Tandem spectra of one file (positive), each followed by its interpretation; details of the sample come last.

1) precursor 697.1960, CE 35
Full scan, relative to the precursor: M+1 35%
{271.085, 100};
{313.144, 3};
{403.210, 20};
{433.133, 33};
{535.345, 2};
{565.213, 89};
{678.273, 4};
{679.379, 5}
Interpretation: Ranked ion formulas (unconfirmed): C25H38N4O17P+ 0.15. Observed at 43.3 min.

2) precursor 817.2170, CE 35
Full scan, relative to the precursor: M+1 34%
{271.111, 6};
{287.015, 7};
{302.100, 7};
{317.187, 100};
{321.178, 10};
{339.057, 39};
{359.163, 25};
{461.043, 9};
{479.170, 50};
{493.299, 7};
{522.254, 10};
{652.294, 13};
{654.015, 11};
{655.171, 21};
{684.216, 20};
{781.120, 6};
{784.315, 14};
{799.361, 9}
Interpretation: Tentative composition C38H41O20+. This scan alone may not settle the call. Much of the strong signal is not assigned to this ion. Observed at 44.8 min.

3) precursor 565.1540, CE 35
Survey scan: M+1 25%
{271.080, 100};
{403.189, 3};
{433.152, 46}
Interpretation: Tentative composition C26H29O14+. Observed at 45.2 min.

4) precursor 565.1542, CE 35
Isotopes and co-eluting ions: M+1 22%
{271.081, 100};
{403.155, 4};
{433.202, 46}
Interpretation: Tentative composition C26H29O14+. This scan alone may not settle the call. Estimated probability 0.88. Observed at 45.3 min.
Ranked candidates for C26H28O14 [M+H]+: Apiin, O=c1cc(-c2ccc(O)cc2)oc2cc(OC3OC(CO)C(O)C(O)C3OC3OCC(O)(CO)C3O)cc(O)c12: 21%; other: 79%

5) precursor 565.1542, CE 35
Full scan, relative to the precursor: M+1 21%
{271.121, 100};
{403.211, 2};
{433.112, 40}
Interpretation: Precursor loses C5H8O4 to 433.112. The ion is C26H29O14+. This scan alone may not settle the call. Much of the strong signal is not assigned to this ion. Observed at 45.3 min.

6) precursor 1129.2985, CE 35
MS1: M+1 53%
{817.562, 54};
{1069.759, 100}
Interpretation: Tentative composition C52H57O28+. Another ion of the same compound would help confirm this. Much of the strong signal is not assigned to this ion. Observed at 45.3 min.

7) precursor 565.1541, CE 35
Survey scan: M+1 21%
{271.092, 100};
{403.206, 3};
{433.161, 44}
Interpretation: Tentative composition C26H29O14+. This scan alone may not settle the call. Much of the strong signal is not assigned to this ion. Observed at 45.3 min.

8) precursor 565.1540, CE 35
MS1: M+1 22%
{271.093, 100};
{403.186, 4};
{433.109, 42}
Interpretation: The ion is C26H29O14+. This scan alone may not settle the call. Much of the strong signal is not assigned to this ion. Observed at 45.4 min.

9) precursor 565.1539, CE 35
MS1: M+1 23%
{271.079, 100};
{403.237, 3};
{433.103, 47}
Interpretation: Tentative composition C26H29O14+. This scan alone may not settle the call. Observed at 45.4 min.

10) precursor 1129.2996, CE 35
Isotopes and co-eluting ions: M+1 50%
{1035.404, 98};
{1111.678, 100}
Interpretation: The ion is C52H57O28+. Another ion of the same compound would help confirm this. Observed at 45.4 min.

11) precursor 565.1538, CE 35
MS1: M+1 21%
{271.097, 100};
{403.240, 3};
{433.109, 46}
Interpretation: Tentatively Apiin, O=c1cc(-c2ccc(O)cc2)oc2cc(OC3OC(CO)C(O)C(O)C3OC3OCC(O)(CO)C3O)cc(O)c12 or a related isomer (C26H28O14, [M+H]+). This scan alone may not settle the call. Estimated probability 0.52. Observed at 45.4 min.
Ranked candidates: Apiin, O=c1cc(-c2ccc(O)cc2)oc2cc(OC3OC(CO)C(O)C(O)C3OC3OCC(O)(CO)C3O)cc(O)c12 as [M+H]+: 52%; Pelargonidin 3-lathyroside, OCC1OC(Oc2cc3c(O)cc(O)cc3[o+]c2-c2ccc(O)cc2)C(OC2OCC(O)C(O)C2O)C(O)C1O as [M]+: 5%; other: 43%

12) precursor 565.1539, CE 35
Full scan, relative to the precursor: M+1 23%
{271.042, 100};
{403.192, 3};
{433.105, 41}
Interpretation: Tentative composition C26H29O14+. This scan alone may not settle the call. Much of the strong signal is not assigned to this ion. Observed at 45.5 min.

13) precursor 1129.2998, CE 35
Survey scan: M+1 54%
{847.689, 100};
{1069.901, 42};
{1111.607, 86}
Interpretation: The ion is C52H57O28+. Another ion of the same compound would help confirm this. Much of the strong signal is not assigned to this ion. Observed at 45.5 min.

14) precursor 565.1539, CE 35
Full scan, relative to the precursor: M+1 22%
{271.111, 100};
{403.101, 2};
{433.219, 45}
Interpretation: Tentatively Apiin, O=c1cc(-c2ccc(O)cc2)oc2cc(OC3OC(CO)C(O)C(O)C3OC3OCC(O)(CO)C3O)cc(O)c12 or a related isomer (C26H28O14, [M+H]+). This scan alone may not settle the call. Estimated probability 0.52. Observed at 45.5 min.
Ranked candidates: Apiin, O=c1cc(-c2ccc(O)cc2)oc2cc(OC3OC(CO)C(O)C(O)C3OC3OCC(O)(CO)C3O)cc(O)c12 as [M+H]+: 52%; Pelargonidin 3-lathyroside, OCC1OC(Oc2cc3c(O)cc(O)cc3[o+]c2-c2ccc(O)cc2)C(OC2OCC(O)C(O)C2O)C(O)C1O as [M]+: 5%; other: 43%

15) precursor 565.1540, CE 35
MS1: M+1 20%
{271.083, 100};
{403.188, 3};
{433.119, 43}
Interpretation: Tentative composition C26H29O14+. This scan alone may not settle the call. Observed at 45.5 min.

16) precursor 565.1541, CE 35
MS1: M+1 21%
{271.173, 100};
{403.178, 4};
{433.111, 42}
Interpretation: Precursor loses C5H8O4 to 433.111. The ion is C26H29O14+. This scan alone may not settle the call. Much of the strong signal is not assigned to this ion. Observed at 45.5 min.

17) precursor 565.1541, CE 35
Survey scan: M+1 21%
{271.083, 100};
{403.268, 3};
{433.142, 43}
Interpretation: Tentative composition C26H29O14+. This scan alone may not settle the call. Observed at 45.6 min.

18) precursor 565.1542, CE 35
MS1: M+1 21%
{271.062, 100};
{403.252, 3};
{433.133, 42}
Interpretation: The ion is C26H29O14+. This scan alone may not settle the call. Observed at 45.6 min.

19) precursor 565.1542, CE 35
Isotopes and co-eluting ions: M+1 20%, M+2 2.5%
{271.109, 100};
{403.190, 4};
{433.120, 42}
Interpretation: Tentative composition C26H29O14+. This scan alone may not settle the call. Much of the strong signal is not assigned to this ion. Observed at 45.6 min.

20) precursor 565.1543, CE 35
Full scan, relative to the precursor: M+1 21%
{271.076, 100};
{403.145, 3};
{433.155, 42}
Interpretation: Tentative composition C26H29O14+. This scan alone may not settle the call. Estimated probability 0.74. Observed at 45.6 min.
Ranked candidates for C26H28O14 [M+H]+: Apiin, O=c1cc(-c2ccc(O)cc2)oc2cc(OC3OC(CO)C(O)C(O)C3OC3OCC(O)(CO)C3O)cc(O)c12: 16%; other: 84%

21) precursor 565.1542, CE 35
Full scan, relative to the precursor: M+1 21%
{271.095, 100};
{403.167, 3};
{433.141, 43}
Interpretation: Tentative composition C26H29O14+. This scan alone may not settle the call. Observed at 45.7 min.

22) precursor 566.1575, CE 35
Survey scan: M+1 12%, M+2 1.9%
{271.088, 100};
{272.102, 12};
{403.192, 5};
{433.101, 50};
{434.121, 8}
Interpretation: Tentative composition C26H29O14+. What was isolated is the M+1 isotope of that ion. Observed at 45.7 min.

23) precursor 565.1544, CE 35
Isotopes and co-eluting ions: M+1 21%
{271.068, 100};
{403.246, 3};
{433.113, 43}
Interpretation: Precursor loses C5H8O4 to 433.113. Tentative composition C26H29O14+. This scan alone may not settle the call. Observed at 45.7 min.

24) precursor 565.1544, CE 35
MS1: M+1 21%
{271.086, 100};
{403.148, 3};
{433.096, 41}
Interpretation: Tentative composition C26H29O14+. This scan alone may not settle the call. Much of the strong signal is not assigned to this ion. Observed at 45.7 min.

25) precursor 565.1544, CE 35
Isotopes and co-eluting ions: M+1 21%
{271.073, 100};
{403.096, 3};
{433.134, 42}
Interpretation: Tentative composition C26H29O14+. This scan alone may not settle the call. Much of the strong signal is not assigned to this ion. Observed at 45.8 min.

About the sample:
Listed for the study as a whole: Petroselinum crispum, blank sample
Mass spectrometer: LTQ-FT (Thermo Fisher Scientific)
Sample metadata: cultivar: Paramount; tissue: shoot; treatment: cultivation shelf grown, 15N labeled; organism: Petroselinum crispum
Dataset: LC-MS analysis of parsley
Repository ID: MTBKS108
